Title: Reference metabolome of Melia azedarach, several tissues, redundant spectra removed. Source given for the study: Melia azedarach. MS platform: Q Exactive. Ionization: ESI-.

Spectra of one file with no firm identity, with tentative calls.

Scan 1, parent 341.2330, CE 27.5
S, over 30%:
341.233 [C19H33O5- precursor]
M, 10 to 30%:
171.103 [C9H15O3-]	193.123 [C12H17O2-]	225.150 [C13H21O3-]
W, up to 10%:
59.014 [C2H3O2-]	61.988	69.035 [C4H5O-]	71.014 [C3H3O2-]	83.050 [C5H7O-]	84.022	85.030 [C4H5O2-]	89.024 [C3H5O3-]	97.030 [C5H5O2-]	97.066 [C6H9O-]	99.045 [C5H7O2-]	101.025 [C4H5O3-]	113.025 [C5H5O3-]	119.035 [C4H7O4-]	125.097 [C8H13O-]	127.113	137.097 [C9H13O-]	175.113	179.056	211.134 [C12H19O3-]	221.118	225.128	243.160	244.162
Annotation: A weak lead: FA 18:2;O3 methyl ester, C19H34O5, [M-H]-.

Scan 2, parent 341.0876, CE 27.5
S, over 30%:
135.045 [C8H7O2-]	179.035 [C9H7O4-]
M, 10 to 30%:
59.014 [C2H3O2-]	341.086 [C15H17O9- precursor]
W, up to 10%:
71.014 [C3H3O2-]	73.029	85.029	87.009	89.024 [C3H5O3-]	101.024 [C4H5O3-]	113.025	119.035 [C4H7O4-]	119.050	134.038	136.048	147.045	180.038
Annotation: [M-H]- of C15H18O9; probably Caffeic acid 3-glucoside, O=C(O)C=Cc1ccc(O)c(OC2OC(CO)C(O)C(O)C2O)c1 or a near isomer. Likely class: Organooxygen compounds.
Candidates for C15H18O9 [M-H]-, with the chance of each: Glucocaffeic acid, O=C(O)C=Cc1ccc(OC2OC(CO)C(O)C(O)C2O)c(O)c1 10% | Caffeic acid hexoside, O=C(C=Cc1ccc(O)c(O)c1)OC1OC(CO)C(O)C(O)C1O 10% | Caffeic acid 3-glucoside, O=C(O)C=Cc1ccc(O)c(OC2OC(CO)C(O)C(O)C2O)c1 6% | not listed 74%

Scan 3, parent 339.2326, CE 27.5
S, over 30%:
163.113 [C11H15O- from *c1cc(C)cc(C(C)(C)C)c1O]	339.232 [C23H31O2- precursor]
W, up to 10%:
164.116
Annotation: [M-H]- of C23H32O2, probably 2,2`-Methylenebis(6-tert-butyl-p-cresol), Cc1cc(Cc2cc(C)cc(C(C)(C)C)c2O)c(O)c(C(C)(C)C)c1. Likely class: Benzene and substituted derivatives.
Candidates for C23H32O2 [M-H]-, with the chance of each: 2,2`-Methylenebis(6-tert-butyl-p-cresol), Cc1cc(Cc2cc(C)cc(C(C)(C)C)c2O)c(O)c(C(C)(C)C)c1 88% | not listed 12%

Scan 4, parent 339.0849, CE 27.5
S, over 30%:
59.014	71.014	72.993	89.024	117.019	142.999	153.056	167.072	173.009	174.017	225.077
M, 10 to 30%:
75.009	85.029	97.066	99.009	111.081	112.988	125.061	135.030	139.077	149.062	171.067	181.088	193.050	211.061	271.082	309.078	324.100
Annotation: Small ions: 171.067 C8H11O4-, 153.056 C8H9O3-, 142.999 C5H3O5-, 125.061 C7H9O2-, 117.019 C4H5O4-, 111.081 C7H11O-, 99.009 C4H3O3-, 97.066 C6H9O-, 89.024 C3H5O3-, 85.029 C4H5O2-, 75.009 C2H3O3-, 72.993 C2HO3-, 71.014 C3H3O2-, 59.014 C2H3O2-.

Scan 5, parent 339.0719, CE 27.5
S, over 30%:
59.014 [C2H3O2-]	85.030 [C4H5O2-]	135.045 [C8H7O2-]	149.024 [C8H5O3-]	223.061 [C11H11O5-]
M, 10 to 30%:
57.034 [C3H5O-]	71.014 [C3H3O2-]	147.030 [C5H7O5-]	164.048 [C9H8O3-•]	191.020 [C6H7O7-]
W, up to 10%:
72.993	83.014	84.022	87.009 [C3H3O3-]	101.024	103.004	111.009	115.004 [C4H3O4-]	121.030 [C7H5O2-]	129.020 [C5H5O4-]	136.049	147.045 [C9H7O2-]	193.014	207.067	208.038	224.065	297.098	339.072 [C15H15O9- precursor]
Annotation: [M-H]- of C15H16O9; probably Sinapoyl malate, COc1cc(C=CC(=O)OC(CC(=O)O)C(=O)O)cc(OC)c1O or a near isomer. Likely class: Cinnamic acids and derivatives.
Candidates for C15H16O9 [M-H]-, with the chance of each: Sinapoyl malate, COc1cc(C=CC(=O)OC(CC(=O)O)C(=O)O)cc(OC)c1O 13% | not listed 87%

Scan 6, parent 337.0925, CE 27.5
S, over 30%:
59.014 [C2H3O2- acetate or sugar cross-ring ion]	119.050 [C8H7O- from *C=Cc1ccc(O)cc1]	163.040 [C9H7O3- coumarate]	191.056 [C7H11O6- quinate]
M, 10 to 30%:
71.014 [C3H3O2-]	85.029 [C4H5O2-]	89.024 [C3H5O3-]	176.035
W, up to 10%:
87.009	93.035 [C6H5O- from *c1ccc(O)cc1]	95.014	96.960	101.024 [C4H5O3-]	111.045	113.025 [C5H5O3-]	120.053	136.077	145.029	147.030	157.087 [C8H13O3-]	161.046	164.044	168.066	173.045 [C7H9O5- from *C1CC(O)(C(=O)O)CC(O)C1O]	175.027	175.097	191.020	337.090 [C16H17O8- precursor]
Annotation: [M-H]- of C16H18O8, probably O=C(C=Cc1ccc(O)cc1)OC1CC(O)(C(=O)O)CC(O)C1O. Likely class: Organooxygen compounds.
Candidates for C16H18O8 [M-H]-, with the chance of each: O=C(C=Cc1ccc(O)cc1)OC1CC(O)(C(=O)O)CC(O)C1O 82% | not listed 18%

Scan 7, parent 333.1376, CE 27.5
S, over 30%:
96.960 [HO4S-]	333.138 [C15H25O6S- precursor]
W, up to 10%:
207.069 [C8H15O4S-]	253.181 [C15H25O3-]
Annotation: Best ion formula, uncertain: C15H25O6S-.

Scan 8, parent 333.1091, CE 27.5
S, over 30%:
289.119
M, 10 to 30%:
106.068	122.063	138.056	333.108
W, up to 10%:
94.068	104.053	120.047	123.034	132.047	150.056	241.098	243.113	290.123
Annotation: Precursor loses CO2 to 289.119. Small ions: 138.056 C7H8NO2-. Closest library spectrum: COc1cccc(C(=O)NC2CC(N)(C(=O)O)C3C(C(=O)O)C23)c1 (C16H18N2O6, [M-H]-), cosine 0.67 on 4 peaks; too weak to name it.

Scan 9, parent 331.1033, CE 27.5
S, over 30%:
153.019 [C7H5O4-]	168.043 [C8H8O4-•]
M, 10 to 30%:
125.024 [C6H5O3-]	167.035 [C8H7O4-]
W, up to 10%:
59.014	85.030	108.022	110.001	113.024	124.017	137.996	149.996	152.011	154.024	155.035	168.006	169.014 [C7H5O5-]	169.050 [C8H9O4-]	331.104 [C14H19O9- precursor]
Annotation: Tentatively Koaburaside, COc1cc(OC2OC(CO)C(O)C(O)C2O)cc(OC)c1O or a related isomer (C14H20O9, [M-H]-). Likely class: Organooxygen compounds.
Candidates for C14H20O9 [M-H]-, with the chance of each: Koaburaside, COc1cc(OC2OC(CO)C(O)C(O)C2O)cc(OC)c1O 41% | Leonuriside A, COc1cc(O)cc(OC)c1OC1OC(CO)C(O)C(O)C1O 7% | not listed 52%

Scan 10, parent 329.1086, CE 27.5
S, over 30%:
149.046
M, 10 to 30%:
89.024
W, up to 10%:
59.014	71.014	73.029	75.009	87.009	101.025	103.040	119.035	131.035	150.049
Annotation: Precursor loses C6H12O6 to 149.046. Small ions: 89.024 C3H5O3-, 73.029 C3H5O2-, 71.014 C3H3O2-, 59.014 C2H3O2-.

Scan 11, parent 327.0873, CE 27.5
S, over 30%:
327.087 [C18H15O6- precursor]
M, 10 to 30%:
93.035 [C6H5O-]	119.050 [C8H7O-]	143.050 [C10H7O-]	163.040 [C9H7O3-]	265.087 [C17H13O3-]
W, up to 10%:
59.014 [C2H3O2-]	61.988	71.014 [C3H3O2-]	85.029 [C4H5O2-]	96.993 [C4HO3-]	117.034 [C8H5O-]	121.030 [C7H5O2-]	123.045 [C7H7O2-]	129.019 [C5H5O4-]	130.042	131.051 [C9H7O-]	133.030 [C8H5O2-]	145.029 [C9H5O2-]	171.045 [C11H7O2-]	211.076 [C14H11O2-]	221.097	223.076 [C15H11O2-]	235.076	237.092 [C16H13O2-]	266.089	283.098 [C17H15O4-]	309.076
Annotation: Tentatively 2,4-bis(4-hydroxyphenyl)cyclobutane-1,3-dicarboxylic acid, O=C(O)C1C(c2ccc(O)cc2)C(C(=O)O)C1c1ccc(O)cc1 or a related isomer (C18H16O6, [M-H]-).
Candidates for C18H16O6 [M-H]-, with the chance of each: 2,4-bis(4-hydroxyphenyl)cyclobutane-1,3-dicarboxylic acid, O=C(O)C1C(c2ccc(O)cc2)C(C(=O)O)C1c1ccc(O)cc1 38% | O=C(O)C1C(C(=O)O)C(c2ccc(O)cc2)C1c1ccc(O)cc1 10% | 2,4-bis(2-hydroxyphenyl)cyclobutane-1,3-dicarboxylic acid, O=C(O)C1C(c2ccccc2O)C(C(=O)O)C1c1ccccc1O 3% | not listed 49%

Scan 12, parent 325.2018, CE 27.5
S, over 30%:
197.118 [C11H17O3-]	211.134 [C12H19O3-]	325.202 [C18H29O5- precursor]
M, 10 to 30%:
109.066 [C7H9O-]	237.149 [C14H21O3-]	289.181 [C18H25O3-]
W, up to 10%:
57.035 [C3H5O-]	59.014 [C2H3O2-]	61.988	69.034 [C4H5O-]	71.014 [C3H3O2-]	71.050 [C4H7O-]	73.030 [C3H5O2-]	80.027	83.050 [C5H7O-]	97.030 [C5H5O2-]	97.066 [C6H9O-]	101.024 [C4H5O3-]	125.061 [C7H9O2-]	169.123 [C10H17O2-]	181.124 [C11H17O2-]	183.139 [C11H19O2-]	193.123 [C12H17O2-]	199.134 [C11H19O3-]	227.129 [C12H19O4-]	235.134 [C14H19O3-]	249.150 [C15H21O3-]	307.190
Annotation: A weak lead: FA 18:3;O3, C18H30O5, [M-H]-.

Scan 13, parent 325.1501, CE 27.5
S, over 30%:
59.014 [C2H3O2-]	119.050 [C8H7O-]	163.040 [C9H7O3-]
M, 10 to 30%:
265.129
W, up to 10%:
71.014 [C3H3O2-]	73.030	85.030	101.024 [C4H5O3-]	113.025	120.054	161.046 [C6H9O5-]	164.043
Annotation: Likely formula C11H22O7 ([M+CH3COO]-, ion C13H25O9-).

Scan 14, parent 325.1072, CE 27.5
S, over 30%:
124.007 [C2H6NO3S- taurine]	325.107 [C11H21N2O7S- precursor]
M, 10 to 30%:
59.014 [C2H3O2-]	119.050 [C8H7O-]	163.040 [C9H7O3-]	195.044 [C5H11N2O4S- from *NCCC(=O)NCCS(=O)(=O)O]	223.039 [C6H11N2O5S- from *C(=O)NCCC(=O)NCCS(=O)(=O)O]
W, up to 10%:
61.018	61.988	71.014 [C3H3O2-]	72.993	73.029	79.957	80.965 [HO3S-]	83.014	85.029	89.024	101.024 [C4H5O3-]	106.981 [C2H3O3S-]	114.056	115.051	129.020	135.045	145.014	163.025 [C5H7O6-]	178.018 [C5H8NO4S- from *CCC(=O)NCCS(=O)(=O)O]	181.072	251.034
Annotation: [M-H]- of C11H22N2O7S, probably CC(C)(CO)C(O)C(=O)NCCC(=O)NCCS(=O)(=O)O. Likely class: Carboxylic acids and derivatives.
Candidates for C11H22N2O7S [M-H]-, with the chance of each: CC(C)(CO)C(O)C(=O)NCCC(=O)NCCS(=O)(=O)O 70% | not listed 30%

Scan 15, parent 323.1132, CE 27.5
S, over 30%:
119.050 [C8H7O-]
W, up to 10%:
59.014	120.054
Annotation: Likely formula C16H20O7 ([M-H]-, ion C16H19O7-).

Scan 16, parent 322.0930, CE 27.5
S, over 30%:
134.037 [C8H6O2-•]	135.045 [C8H7O2-]	146.046 [C5H8NO4-]	149.061 [C9H9O2-]	322.093 [C15H16NO7- precursor]
M, 10 to 30%:
59.014 [C2H3O2-]	96.960	102.056 [C4H8NO2-]	128.035 [C5H6NO3-]	175.040 [C10H7O3-]	193.051 [C10H9O4-]	304.082
W, up to 10%:
58.030	71.014	85.030	117.035 [C8H5O-]	129.019	133.029	160.016	161.024 [C9H5O3-]	177.055	206.083 [C11H12NO3-]	225.149	232.097	234.113	243.160	278.103	290.067
Annotation: [M-H]- of C15H17NO7; best candidate, uncertain: COc1cc(C=CC(=O)NC(CCC(=O)O)C(=O)O)ccc1O. Likely class: Carboxylic acids and derivatives.
Candidates for C15H17NO7 [M-H]-, with the chance of each: COc1cc(C=CC(=O)NC(CCC(=O)O)C(=O)O)ccc1O 61% | not listed 39%

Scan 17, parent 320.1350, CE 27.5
S, over 30%:
59.014 [C2H3O2-]	61.988	257.139
M, 10 to 30%:
71.014 [C3H3O2-]	96.960
W, up to 10%:
60.017	70.037	73.029	85.030 [C4H5O2-]	86.033	89.025 [C3H5O3-]	101.024 [C4H5O3-]	113.024	119.035	137.097	159.030	161.045	165.128	181.123	183.139	211.134 [C12H19O3-]	258.143	279.145
Annotation: Ion formula C13H22NO8-; adduct and structure open.

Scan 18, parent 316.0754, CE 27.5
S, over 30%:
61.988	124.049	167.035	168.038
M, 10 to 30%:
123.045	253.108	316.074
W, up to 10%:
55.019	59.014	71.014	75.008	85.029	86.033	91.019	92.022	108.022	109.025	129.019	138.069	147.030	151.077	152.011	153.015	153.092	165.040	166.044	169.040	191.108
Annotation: Small ions: 123.045 C7H7O2-, 85.029 C4H5O2-.

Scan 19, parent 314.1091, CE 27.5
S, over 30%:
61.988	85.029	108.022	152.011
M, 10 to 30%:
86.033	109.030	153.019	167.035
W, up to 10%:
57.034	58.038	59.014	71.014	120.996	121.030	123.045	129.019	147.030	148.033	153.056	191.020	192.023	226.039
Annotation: Small ions: 109.030 C6H5O2-, 85.029 C4H5O2-, 59.014 C2H3O2-, 57.034 C3H5O-.
